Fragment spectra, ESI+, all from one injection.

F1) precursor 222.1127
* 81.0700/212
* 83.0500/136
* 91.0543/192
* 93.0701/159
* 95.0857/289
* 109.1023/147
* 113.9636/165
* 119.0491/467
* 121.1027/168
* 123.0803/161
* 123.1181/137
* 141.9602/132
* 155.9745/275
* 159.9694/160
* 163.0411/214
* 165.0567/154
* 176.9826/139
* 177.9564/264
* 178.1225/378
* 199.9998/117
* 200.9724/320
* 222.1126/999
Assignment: Ion formula C12H16NO3+; adduct and structure open. Observed at 3.1 min.

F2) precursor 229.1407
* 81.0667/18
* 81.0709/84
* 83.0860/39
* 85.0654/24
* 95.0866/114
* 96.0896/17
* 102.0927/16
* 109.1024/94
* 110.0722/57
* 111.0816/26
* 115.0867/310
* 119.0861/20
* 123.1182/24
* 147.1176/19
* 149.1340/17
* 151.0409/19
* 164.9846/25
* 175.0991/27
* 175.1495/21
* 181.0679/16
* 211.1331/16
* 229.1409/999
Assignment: Tentative composition C10H22NaO4+. This ion alone may not settle the call. Observed at 2.9 min.

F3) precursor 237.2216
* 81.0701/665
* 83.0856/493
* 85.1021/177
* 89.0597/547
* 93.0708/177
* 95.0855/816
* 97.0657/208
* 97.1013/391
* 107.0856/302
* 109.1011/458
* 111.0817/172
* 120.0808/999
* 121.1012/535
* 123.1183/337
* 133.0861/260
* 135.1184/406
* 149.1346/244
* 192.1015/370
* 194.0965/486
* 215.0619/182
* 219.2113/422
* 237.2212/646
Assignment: Neutral losses: H2O to 219.2113. Low-mass fragments fit 109.1011 C8H13+, 107.0856 C8H11+, 97.1013 C7H13+, 97.0657 C6H9O+, 95.0855 C7H11+, 93.0708 C7H9+, 85.1021 C6H13+, 83.0856 C6H11+, 81.0701 C6H9+. Observed at 3.1 min.

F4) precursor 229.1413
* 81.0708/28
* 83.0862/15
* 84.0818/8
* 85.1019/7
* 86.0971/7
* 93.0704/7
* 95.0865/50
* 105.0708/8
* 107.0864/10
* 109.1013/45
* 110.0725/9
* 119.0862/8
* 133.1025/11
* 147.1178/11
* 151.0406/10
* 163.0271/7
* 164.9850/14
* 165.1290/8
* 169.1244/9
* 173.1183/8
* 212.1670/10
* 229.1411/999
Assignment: Low-mass fragments fit 173.1183 C9H17O3+, 86.0971 C5H12N+, 85.1019 C6H13+. Observed at 3.1 min.

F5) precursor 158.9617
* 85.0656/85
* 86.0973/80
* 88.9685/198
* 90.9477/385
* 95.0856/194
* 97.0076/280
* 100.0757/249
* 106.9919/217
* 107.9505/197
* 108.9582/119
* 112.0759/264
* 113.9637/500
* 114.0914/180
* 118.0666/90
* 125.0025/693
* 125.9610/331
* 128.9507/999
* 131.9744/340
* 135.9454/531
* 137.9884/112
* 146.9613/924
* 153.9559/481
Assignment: Likely inorganic or metal-containing ion. (p = 0.80). Observed at 3.1 min.

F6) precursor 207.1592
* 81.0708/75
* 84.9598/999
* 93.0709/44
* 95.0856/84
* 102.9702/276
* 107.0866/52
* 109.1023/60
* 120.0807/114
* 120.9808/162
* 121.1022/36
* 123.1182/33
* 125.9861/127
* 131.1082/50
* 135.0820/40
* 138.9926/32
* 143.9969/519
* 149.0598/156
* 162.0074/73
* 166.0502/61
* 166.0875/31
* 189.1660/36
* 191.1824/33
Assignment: Low-mass fragments fit 120.0807 C8H10N+. Observed at 3.0 min.

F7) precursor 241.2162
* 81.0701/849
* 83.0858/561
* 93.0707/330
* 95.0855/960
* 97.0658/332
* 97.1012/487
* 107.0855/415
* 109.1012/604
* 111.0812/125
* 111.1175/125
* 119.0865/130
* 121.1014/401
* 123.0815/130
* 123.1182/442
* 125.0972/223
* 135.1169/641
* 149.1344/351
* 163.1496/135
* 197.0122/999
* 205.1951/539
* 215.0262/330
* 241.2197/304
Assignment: Ion formula C15H29O2+; adduct and structure open. (p = 1.00). Observed at 3.0 min.
Annotated peaks: 81.0701: C6H9+ | 83.0858: C6H11+ | 93.0707: C7H9+ | 95.0855: C7H11+ | 97.0658: C6H9O+ | 97.1012: C7H13+ | 107.0855: C8H11+ | 109.1012: C8H13+ | 111.0812: C7H11O+ | 111.1175: C8H15+ | 119.0865: C9H11+ | 123.0815: C8H11O+ | 205.1951: C15H25+ (loss of 2 H2O)

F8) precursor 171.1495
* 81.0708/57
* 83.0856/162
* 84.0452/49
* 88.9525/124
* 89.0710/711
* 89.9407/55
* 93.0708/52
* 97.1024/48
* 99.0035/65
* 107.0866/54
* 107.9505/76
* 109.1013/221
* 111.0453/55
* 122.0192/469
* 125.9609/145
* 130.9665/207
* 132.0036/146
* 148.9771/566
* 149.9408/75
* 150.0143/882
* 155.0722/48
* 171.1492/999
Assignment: Tentative composition C9H19N2O+. The call may need more than this one scan. Some main peaks are unassigned, so the spectrum may be mixed. Observed at 3.1 min.

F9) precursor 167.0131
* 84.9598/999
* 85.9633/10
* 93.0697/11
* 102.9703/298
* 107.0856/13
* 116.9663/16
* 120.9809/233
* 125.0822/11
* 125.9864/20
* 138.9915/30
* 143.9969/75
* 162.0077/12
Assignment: Likely inorganic or metal-containing ion. (p = 0.80). Observed at 3.1 min.

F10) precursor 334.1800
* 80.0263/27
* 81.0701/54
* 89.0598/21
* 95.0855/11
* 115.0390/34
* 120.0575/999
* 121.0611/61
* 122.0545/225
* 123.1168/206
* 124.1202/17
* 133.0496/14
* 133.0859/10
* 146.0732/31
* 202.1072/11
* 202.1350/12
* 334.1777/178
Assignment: Ion C16H29ClNO4+, likely [M+H]+ of C16H28ClNO4; structure open. (p = 0.75). Observed at 2.9 min.
Annotated peaks: 81.0701: C6H9+ | 120.0575: C5H11ClN+ | 334.1777: precursor
Ranked candidates for C16H28ClNO4 [M+H]+: 0.14 CC1(C)CC(OC(=O)CCCC(=O)O)CC(C)(C)N1CCCl (in silico) | 0.86 none of these

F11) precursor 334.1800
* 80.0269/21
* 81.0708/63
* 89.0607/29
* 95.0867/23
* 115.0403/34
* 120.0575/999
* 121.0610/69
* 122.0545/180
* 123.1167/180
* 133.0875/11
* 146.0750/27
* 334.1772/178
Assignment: Ion C16H29ClNO4+, likely [M+H]+ of C16H28ClNO4; structure open. (p = 0.76). Observed at 2.8 min.
Annotated peaks: 81.0708: C6H9+ | 120.0575: C5H11ClN+ | 334.1772: precursor
Ranked candidates for C16H28ClNO4 [M+H]+: 0.14 CC1(C)CC(OC(=O)CCCC(=O)O)CC(C)(C)N1CCCl (in silico) | 0.86 none of these

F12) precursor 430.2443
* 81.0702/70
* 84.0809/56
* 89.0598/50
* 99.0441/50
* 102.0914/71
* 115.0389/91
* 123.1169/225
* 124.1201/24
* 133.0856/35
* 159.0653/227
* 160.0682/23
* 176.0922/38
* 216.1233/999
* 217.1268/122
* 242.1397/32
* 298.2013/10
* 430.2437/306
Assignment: [M+H]+ of C21H35NO8, probably COC(=O)CCC(=O)OCCN1C(C)(C)CC(OC(=O)CCC(=O)OC)CC1(C)C. Likely class: Carboxylic acids and derivatives. (p = 0.78). Observed at 3.0 min.
Annotated peaks: 81.0702: C6H9+ | 84.0809: C5H10N+ tetrahydropyridinium (piperidine type) | 89.0598: C4H9O2+ (piece *CCC(=O)OC) | 99.0441: C5H7O2+ | 102.0914: C5H12NO+ | 115.0389: C5H7O3+ (piece *C(=O)CCC(=O)OC) | 159.0653: C7H11O4+ (piece *CCOC(=O)CCC(=O)OC) | 216.1233: C10H18NO4+ | 430.2437: precursor
Ranked candidates for C21H35NO8 [M+H]+: 0.78 COC(=O)CCC(=O)OCCN1C(C)(C)CC(OC(=O)CCC(=O)OC)CC1(C)C | 0.22 none of these

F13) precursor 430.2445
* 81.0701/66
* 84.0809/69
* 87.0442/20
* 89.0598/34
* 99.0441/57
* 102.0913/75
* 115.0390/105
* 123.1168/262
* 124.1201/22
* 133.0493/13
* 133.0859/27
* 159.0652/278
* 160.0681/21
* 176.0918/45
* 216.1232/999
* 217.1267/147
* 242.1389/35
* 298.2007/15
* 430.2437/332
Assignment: [M+H]+ of C21H35NO8, probably COC(=O)CCC(=O)OCCN1C(C)(C)CC(OC(=O)CCC(=O)OC)CC1(C)C. Likely class: Carboxylic acids and derivatives. (p = 0.78). Observed at 3.1 min.
Annotated peaks: 81.0701: C6H9+ | 84.0809: C5H10N+ tetrahydropyridinium (piperidine type) | 99.0441: C5H7O2+ | 102.0913: C5H12NO+ | 115.0390: C5H7O3+ (piece *C(=O)CCC(=O)OC) | 159.0652: C7H11O4+ (piece *CCOC(=O)CCC(=O)OC) | 176.0918: C7H14NO4+ | 216.1232: C10H18NO4+ | 430.2437: precursor
Ranked candidates for C21H35NO8 [M+H]+: 0.78 COC(=O)CCC(=O)OCCN1C(C)(C)CC(OC(=O)CCC(=O)OC)CC1(C)C | 0.22 none of these

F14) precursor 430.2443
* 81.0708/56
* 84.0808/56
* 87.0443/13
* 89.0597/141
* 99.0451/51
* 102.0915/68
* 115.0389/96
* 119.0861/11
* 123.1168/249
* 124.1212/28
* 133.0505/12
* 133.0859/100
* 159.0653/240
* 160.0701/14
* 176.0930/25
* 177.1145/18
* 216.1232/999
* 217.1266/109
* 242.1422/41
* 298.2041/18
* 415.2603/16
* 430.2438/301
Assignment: [M+H]+ of C21H35NO8, probably COC(=O)CCC(=O)OCCN1C(C)(C)CC(OC(=O)CCC(=O)OC)CC1(C)C. Likely class: Carboxylic acids and derivatives. (p = 0.78). Observed at 2.9 min.
Annotated peaks: 81.0708: C6H9+ | 84.0808: C5H10N+ tetrahydropyridinium (piperidine type) | 89.0597: C4H9O2+ (piece *CCC(=O)OC) | 99.0451: C5H7O2+ | 102.0915: C5H12NO+ | 115.0389: C5H7O3+ (piece *C(=O)CCC(=O)OC) | 133.0859: C6H13O3+ | 159.0653: C7H11O4+ (piece *CCOC(=O)CCC(=O)OC) | 216.1232: C10H18NO4+ | 430.2438: precursor
Ranked candidates for C21H35NO8 [M+H]+: 0.78 COC(=O)CCC(=O)OCCN1C(C)(C)CC(OC(=O)CCC(=O)OC)CC1(C)C | 0.22 none of these

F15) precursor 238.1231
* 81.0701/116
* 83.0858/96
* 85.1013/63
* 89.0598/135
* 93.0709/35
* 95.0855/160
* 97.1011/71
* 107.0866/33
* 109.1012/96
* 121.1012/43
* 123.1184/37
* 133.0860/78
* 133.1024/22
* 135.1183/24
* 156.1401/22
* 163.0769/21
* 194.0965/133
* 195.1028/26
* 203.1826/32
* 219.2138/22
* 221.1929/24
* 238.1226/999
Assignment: Tentative composition C16H16NO+. Observed at 2.9 min.

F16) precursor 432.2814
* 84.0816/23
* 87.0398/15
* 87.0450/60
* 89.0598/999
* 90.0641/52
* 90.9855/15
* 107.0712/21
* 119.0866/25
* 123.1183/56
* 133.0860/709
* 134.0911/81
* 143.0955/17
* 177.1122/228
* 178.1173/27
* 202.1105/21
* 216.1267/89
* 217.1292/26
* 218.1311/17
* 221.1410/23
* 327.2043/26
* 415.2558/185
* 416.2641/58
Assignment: [M+NH4]+ of C18H38O10, probably Nonaethylene glycol, OCCOCCOCCOCCOCCOCCOCCOCCOCCO. Likely class: Organooxygen compounds. (p = 0.85). Observed at 2.9 min.
Annotated peaks: 87.0450: C4H7O2+ | 89.0598: C4H9O2+ (piece *CCOCCO) | 133.0860: C6H13O3+ (piece *CCOCCOCCO) | 177.1122: C8H17O4+ (piece *CCOCCOCCOCCO) | 415.2558: C18H39O10+ (loss of NH3)
Ranked candidates for C18H38O10 [M+NH4]+: 0.85 Nonaethylene glycol, OCCOCCOCCOCCOCCOCCOCCOCCOCCO | 0.15 none of these

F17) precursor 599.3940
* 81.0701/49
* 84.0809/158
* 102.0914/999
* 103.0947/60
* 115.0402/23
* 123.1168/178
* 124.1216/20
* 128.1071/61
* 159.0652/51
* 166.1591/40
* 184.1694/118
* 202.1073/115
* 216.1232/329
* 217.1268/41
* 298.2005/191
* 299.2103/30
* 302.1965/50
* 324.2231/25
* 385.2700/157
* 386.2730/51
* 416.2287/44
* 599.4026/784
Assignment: Low-mass fragments fit 128.1071 C7H14NO+, 84.0809 C5H10N+. Often a marker: 84.0809 (lysine or pipecolate immonium); isomers are possible. Observed at 3.0 min.

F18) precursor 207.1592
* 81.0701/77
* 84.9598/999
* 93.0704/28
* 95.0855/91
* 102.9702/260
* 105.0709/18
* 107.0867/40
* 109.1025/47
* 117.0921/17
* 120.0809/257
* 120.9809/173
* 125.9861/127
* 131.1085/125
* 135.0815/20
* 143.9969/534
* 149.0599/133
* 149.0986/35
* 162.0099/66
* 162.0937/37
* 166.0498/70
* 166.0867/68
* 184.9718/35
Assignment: Low-mass fragments fit 120.0809 C8H10N+. Often a marker: 120.0809 (phenylalanine immonium); isomers are possible. Observed at 3.1 min.

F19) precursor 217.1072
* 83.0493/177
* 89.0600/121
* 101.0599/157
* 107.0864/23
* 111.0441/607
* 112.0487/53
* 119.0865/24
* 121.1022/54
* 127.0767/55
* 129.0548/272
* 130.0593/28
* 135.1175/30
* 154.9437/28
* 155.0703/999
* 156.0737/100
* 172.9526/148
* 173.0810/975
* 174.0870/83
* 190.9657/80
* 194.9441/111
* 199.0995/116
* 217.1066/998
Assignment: Tentatively Lactone G (AA-DEG), O=C1CCCCC(=O)OCCOCCO1 (C10H16O5, [M+H]+). (p = 0.62). Observed at 3.0 min.
Annotated peaks: 83.0493: C5H7O+ | 89.0600: C4H9O2+ | 101.0599: C5H9O2+ | 111.0441: C6H7O2+ | 129.0548: C6H9O3+ (loss of C4H8O2) | 155.0703: C8H11O3+ (loss of C2H6O2) | 173.0810: C8H13O4+ (loss of C2H4O) | 217.1066: precursor
Ranked candidates for C10H16O5 [M+H]+: 0.62 Lactone G (AA-DEG), O=C1CCCCC(=O)OCCOCCO1 | 0.38 none of these

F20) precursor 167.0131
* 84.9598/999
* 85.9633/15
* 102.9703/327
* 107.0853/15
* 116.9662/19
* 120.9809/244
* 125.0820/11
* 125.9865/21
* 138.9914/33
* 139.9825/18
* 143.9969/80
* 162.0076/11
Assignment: Likely inorganic or metal-containing ion. (p = 0.80). Observed at 3.0 min.

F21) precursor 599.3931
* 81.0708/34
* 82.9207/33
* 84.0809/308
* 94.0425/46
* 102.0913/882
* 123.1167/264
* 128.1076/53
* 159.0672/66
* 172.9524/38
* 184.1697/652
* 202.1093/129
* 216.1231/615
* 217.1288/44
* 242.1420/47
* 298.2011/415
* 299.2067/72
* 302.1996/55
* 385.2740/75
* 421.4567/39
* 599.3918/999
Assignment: Low-mass fragments fit 128.1076 C7H14NO+, 84.0809 C5H10N+. Often a marker: 84.0809 (lysine or pipecolate immonium); isomers are possible. Observed at 3.1 min.

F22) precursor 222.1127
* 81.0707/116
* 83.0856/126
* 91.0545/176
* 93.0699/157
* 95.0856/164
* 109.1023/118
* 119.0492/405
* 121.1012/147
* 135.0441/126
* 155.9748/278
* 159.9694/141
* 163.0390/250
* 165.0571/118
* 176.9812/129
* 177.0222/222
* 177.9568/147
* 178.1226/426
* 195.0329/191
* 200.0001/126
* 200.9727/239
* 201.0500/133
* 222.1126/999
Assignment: Ion formula C12H16NO3+; adduct and structure open. Observed at 2.9 min.

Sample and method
Listed for the study as a whole: Homo sapiens, Propionibacterium acnes
Instrument: Q Exactive
Preparation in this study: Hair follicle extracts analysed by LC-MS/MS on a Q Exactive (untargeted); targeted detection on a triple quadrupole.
Material: hair follicle extract
Dataset: hair follicles propimycin detection
Keywords: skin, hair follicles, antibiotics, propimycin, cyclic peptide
